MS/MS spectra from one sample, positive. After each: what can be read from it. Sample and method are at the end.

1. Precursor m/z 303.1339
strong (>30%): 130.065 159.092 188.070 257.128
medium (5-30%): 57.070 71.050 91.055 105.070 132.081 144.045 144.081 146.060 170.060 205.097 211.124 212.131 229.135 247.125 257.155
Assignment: [M+H]+ of C16H18N2O4; a weak lead is 3-(1H-indol-3-yl)-2-(5-oxopentanoylamino)propanoic acid, O=CCCCC(=O)NC(Cc1c[nH]c2ccccc12)C(=O)O or something close to it. RT 3.5 min.
Assigned peaks: 57.070: C4H9+ | 71.050: C4H7O+ | 91.055: C7H7+ | 105.070: C8H9+ | 130.065: C9H8N+ | 132.081: C9H10N+ | 144.045: C9H6NO+ | 144.081: C10H10N+ | 146.060: C9H8NO+ | 159.092: C10H11N2+ | 170.060: C11H8NO+ | 188.070: C11H10NO2+ | 205.097: C11H13N2O2+ | 211.124: C14H15N2+ | 212.131: C14H16N2+• | 257.128: C15H17N2O2+

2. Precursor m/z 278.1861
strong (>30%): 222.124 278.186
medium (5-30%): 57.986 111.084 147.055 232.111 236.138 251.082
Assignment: Precursor loses C4H8 to 222.124. Formula candidates: C15H24N3O2+, score 0.12. RT 3.6 min.

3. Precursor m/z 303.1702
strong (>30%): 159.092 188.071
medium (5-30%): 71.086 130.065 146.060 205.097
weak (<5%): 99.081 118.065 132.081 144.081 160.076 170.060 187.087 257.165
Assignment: Ion C17H23N2O3+, likely [M+H]+ of C17H22N2O3; structure open. Likely class: Carboxylic acids and derivatives. RT 3.6 min.
Possible structures for C17H22N2O3 [M+H]+ (probability): 9% 2-(hexanoylamino)-3-(1H-indol-3-yl)propanoic acid, CCCCCC(=O)NC(Cc1c[nH]c2ccccc12)C(=O)O (in silico) | 8% 3-(1H-indol-3-yl)-2-(3-methylpentanoylamino)propanoic acid, CCC(C)CC(=O)NC(Cc1c[nH]c2ccccc12)C(=O)O | 7% CC(C)C(C)C(=O)NC(Cc1c[nH]c2ccccc12)C(=O)O | 76% none of these
Assigned peaks: 71.086: C5H11+ | 99.081: C6H11O+ | 130.065: C9H8N+ | 132.081: C9H10N+ | 144.081: C10H10N+ | 146.060: C9H8NO+ | 159.092: C10H11N2+ | 188.071: C11H10NO2+ | 205.097: C11H13N2O2+ | 257.165: C16H21N2O+

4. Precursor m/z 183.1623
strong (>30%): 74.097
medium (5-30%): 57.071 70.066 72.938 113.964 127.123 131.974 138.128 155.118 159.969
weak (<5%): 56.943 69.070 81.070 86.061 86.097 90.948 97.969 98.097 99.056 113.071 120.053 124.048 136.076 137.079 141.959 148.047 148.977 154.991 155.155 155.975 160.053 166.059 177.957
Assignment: Small ions: 138.128 C9H16N+, 127.123 C7H15N2+, 74.097 C4H12N+. RT 3.6 min.

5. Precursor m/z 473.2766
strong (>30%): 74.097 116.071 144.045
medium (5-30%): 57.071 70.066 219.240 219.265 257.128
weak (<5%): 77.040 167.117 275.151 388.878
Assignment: Small ions: 116.071 C5H10NO2+, 74.097 C4H12N+, 70.066 C4H8N+. Often a marker: 70.066 (proline immonium); isomers are possible. RT 3.6 min.

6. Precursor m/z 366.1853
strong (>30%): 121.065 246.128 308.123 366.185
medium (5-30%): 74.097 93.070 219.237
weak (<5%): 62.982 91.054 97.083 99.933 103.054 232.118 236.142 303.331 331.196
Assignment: Ion formula probably C26H24NO+. RT 3.6 min.
Assigned peaks: 74.097: C4H12N+ | 93.070: C7H9+ | 121.065: C8H9O+ | 246.128: C18H16N+ | 366.185: C26H24NO+ precursor

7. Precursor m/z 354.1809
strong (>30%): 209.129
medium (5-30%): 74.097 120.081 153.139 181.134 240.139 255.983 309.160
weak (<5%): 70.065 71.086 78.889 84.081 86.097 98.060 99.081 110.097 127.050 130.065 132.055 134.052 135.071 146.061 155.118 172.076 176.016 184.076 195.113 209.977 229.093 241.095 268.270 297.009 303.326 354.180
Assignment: Ion formula probably C20H24N3O3+. RT 3.6 min.
Assigned peaks: 74.097: C4H12N+ | 120.081: C8H10N+ | 153.139: C9H17N2+ | 181.134: C10H17N2O+ | 195.113: C10H15N2O2+ | 209.129: C11H17N2O2+ | 240.139: C16H18NO+ | 309.160: C19H21N2O2+ | 354.180: C20H24N3O3+ precursor

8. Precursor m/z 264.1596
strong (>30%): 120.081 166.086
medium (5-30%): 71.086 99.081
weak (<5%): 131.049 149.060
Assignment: [M+H]+ of C15H21NO3; a weak lead is 2-(4-methylpentanoylamino)-3-phenylpropanoic acid, CC(C)CCC(=O)NC(Cc1ccccc1)C(=O)O or something close to it. Likely class: Carboxylic acids and derivatives. RT 3.6 min.
Possible structures for C15H21NO3 [M+H]+ (probability): 10% Phe-C6:0, CCCCCC(=O)NC(Cc1ccccc1)C(=O)O | 7% 2-(4-methylpentanoylamino)-3-phenylpropanoic acid, CC(C)CCC(=O)NC(Cc1ccccc1)C(=O)O | 83% none of these
Assigned peaks: 71.086: C5H11+ | 99.081: C6H11O+ | 120.081: C8H10N+ | 166.086: C9H12NO2+

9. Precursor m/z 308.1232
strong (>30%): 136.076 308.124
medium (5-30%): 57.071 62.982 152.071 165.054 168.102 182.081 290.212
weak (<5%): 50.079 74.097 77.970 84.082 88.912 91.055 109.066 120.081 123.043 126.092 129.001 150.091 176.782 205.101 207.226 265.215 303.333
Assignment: Small ions: 152.071 C8H10NO2+, 136.076 C8H10NO+, 120.081 C8H10N+, 91.055 C7H7+, 74.097 C4H12N+. Often a marker: 136.076 (tyrosine immonium); isomers are possible. RT 3.6 min.

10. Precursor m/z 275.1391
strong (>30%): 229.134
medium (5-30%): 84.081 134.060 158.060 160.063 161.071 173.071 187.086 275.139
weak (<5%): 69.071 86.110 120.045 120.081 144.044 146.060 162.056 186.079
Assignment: Likely calcium adduct ion: CaC9H23N4O3+. RT 3.6 min.

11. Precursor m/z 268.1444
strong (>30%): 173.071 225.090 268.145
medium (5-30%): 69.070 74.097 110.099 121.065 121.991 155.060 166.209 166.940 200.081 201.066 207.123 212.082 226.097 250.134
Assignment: Ion C16H18N3O+, likely [M+H]+ of C16H17N3O; structure open. RT 3.7 min.
Possible structures for C16H17N3O [M+H]+ (probability): 41% Aloisine a, CCCCc1c(-c2ccc(O)cc2)[nH]c2nccnc12 | 59% none of these
Assigned peaks: 69.070: C5H9+ | 74.097: C4H12N+ | 121.065: C8H9O+ | 155.060: C10H7N2+ | 173.071: C10H9N2O+ | 212.082: C12H10N3O+ | 225.090: C13H11N3O+• | 226.097: C13H12N3O+ | 250.134: C16H16N3+ | 268.145: C16H18N3O+ precursor

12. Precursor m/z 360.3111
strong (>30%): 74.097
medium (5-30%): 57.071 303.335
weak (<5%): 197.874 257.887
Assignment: Ion formula probably C20H42NO4+. RT 3.7 min.
Assigned peaks: 57.071: C4H9+ | 74.097: C4H12N+

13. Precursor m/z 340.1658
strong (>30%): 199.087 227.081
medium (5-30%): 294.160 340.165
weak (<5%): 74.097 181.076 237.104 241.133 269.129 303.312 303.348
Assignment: [M+H]+ of C19H21N3O3; a weak lead is Cc1nc(C(=O)NC(CC(C)C)C(=O)O)cc2c1[nH]c1ccccc12 or something close to it. RT 3.7 min.
Possible structures for C19H21N3O3 [M+H]+ (probability): 30% CCC(C)C(NC(=O)c1cc2c([nH]c3ccccc32)c(C)n1)C(=O)O | 30% Cc1nc(C(=O)NC(CC(C)C)C(=O)O)cc2c1[nH]c1ccccc12 | 40% none of these
Assigned peaks: 181.076: C12H9N2+ | 199.087: C12H11N2O+ | 227.081: C13H11N2O2+ | 294.160: C18H20N3O+ | 340.165: C19H22N3O3+ precursor

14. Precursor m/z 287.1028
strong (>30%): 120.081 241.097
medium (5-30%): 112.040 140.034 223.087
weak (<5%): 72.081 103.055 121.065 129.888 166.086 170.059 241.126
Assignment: [M+H]+ of C15H14N2O4; best candidate, uncertain: O=C(NC(Cc1ccccc1)C(=O)O)c1ncccc1O. RT 3.7 min.
Possible structures for C15H14N2O4 [M+H]+ (probability): 69% O=C(NC(Cc1ccccc1)C(=O)O)c1ncccc1O | 31% none of these
Assigned peaks: 112.040: C5H6NO2+ | 120.081: C8H10N+ | 140.034: C6H6NO3+ | 223.087: C14H11N2O+ | 241.097: C14H13N2O2+

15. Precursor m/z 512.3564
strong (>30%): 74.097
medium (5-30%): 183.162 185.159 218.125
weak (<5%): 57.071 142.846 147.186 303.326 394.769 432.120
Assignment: Small ions: 74.097 C4H12N+. Formula candidates: C26H51NNaO7+, score 0.08. RT 3.7 min.

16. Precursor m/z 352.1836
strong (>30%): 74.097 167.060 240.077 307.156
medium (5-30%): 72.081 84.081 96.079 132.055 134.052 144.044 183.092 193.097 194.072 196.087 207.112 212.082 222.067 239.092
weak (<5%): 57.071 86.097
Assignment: Small ions: 84.081 C5H10N+, 72.081 C4H10N+. RT 3.7 min.

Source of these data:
Source: Bacillus subtilis
Treatment: untreated control
Dataset: ChemProp2-Xenobiotic Metabolism
Keywords: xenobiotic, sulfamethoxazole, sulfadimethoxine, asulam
